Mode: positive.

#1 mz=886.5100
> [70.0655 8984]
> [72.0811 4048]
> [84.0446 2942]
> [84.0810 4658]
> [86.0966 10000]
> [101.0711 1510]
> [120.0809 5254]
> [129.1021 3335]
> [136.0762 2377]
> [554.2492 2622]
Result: By mass alone: 136.0762 C8H10NO+, 120.0809 C8H10N+, 101.0711 C4H9N2O+, 86.0966 C5H12N+, 84.0810 C5H10N+, 84.0446 C4H6NO+, 72.0811 C4H10N+, 70.0655 C4H8N+. Possible markers: 136.0762 (tyrosine immonium), 120.0809 (phenylalanine immonium), 86.0966 (leucine or isoleucine immonium). No formula scored well. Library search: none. RT 4.4 min.

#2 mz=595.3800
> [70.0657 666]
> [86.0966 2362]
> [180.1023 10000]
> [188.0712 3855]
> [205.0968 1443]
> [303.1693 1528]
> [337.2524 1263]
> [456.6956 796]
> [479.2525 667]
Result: By mass alone: 86.0966 C5H12N+, 70.0657 C4H8N+. Possible markers: 86.0966 (leucine or isoleucine immonium). No formula scored well. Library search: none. RT 5.3 min.

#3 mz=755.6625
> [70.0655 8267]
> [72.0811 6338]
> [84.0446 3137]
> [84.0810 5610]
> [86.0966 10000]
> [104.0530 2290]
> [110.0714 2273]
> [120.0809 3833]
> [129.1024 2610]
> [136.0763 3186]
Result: By mass alone: 136.0763 C8H10NO+, 120.0809 C8H10N+, 110.0714 C5H8N3+, 86.0966 C5H12N+, 84.0810 C5H10N+, 84.0446 C4H6NO+, 72.0811 C4H10N+, 70.0655 C4H8N+. Possible markers: 136.0763 (tyrosine immonium), 120.0809 (phenylalanine immonium), 110.0714 (histidine immonium). Ranked ion formulas (unconfirmed): C43H87N4O6+ 0.12. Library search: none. RT 5.6 min.

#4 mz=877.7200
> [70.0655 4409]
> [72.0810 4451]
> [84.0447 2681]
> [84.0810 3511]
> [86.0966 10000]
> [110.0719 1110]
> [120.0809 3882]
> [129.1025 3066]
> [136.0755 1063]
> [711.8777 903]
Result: By mass alone: 120.0809 C8H10N+, 86.0966 C5H12N+, 84.0810 C5H10N+, 84.0447 C4H6NO+, 72.0810 C4H10N+, 70.0655 C4H8N+. Possible markers: 120.0809 (phenylalanine immonium), 86.0966 (leucine or isoleucine immonium), 84.0810 (lysine or pipecolate immonium). No formula scored well. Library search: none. RT 5.6 min.

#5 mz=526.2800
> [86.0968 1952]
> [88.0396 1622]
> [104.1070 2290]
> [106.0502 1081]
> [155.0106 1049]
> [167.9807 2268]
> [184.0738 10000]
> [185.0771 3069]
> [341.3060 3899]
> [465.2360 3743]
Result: By mass alone: 106.0502 C3H8NO3+, 104.1070 C5H14NO+, 88.0396 C3H6NO2+, 86.0968 C5H12N+. Possible markers: 104.1070 (choline). No formula scored well. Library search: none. RT 6.8 min.

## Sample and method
Sample origin: Mus musculus
Acquired on: Q Exactive
Method: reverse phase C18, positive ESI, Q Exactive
Extract: methanol-water (1:1)
Material: ileum
Study: ABX 3D Mouse Plates 1-16
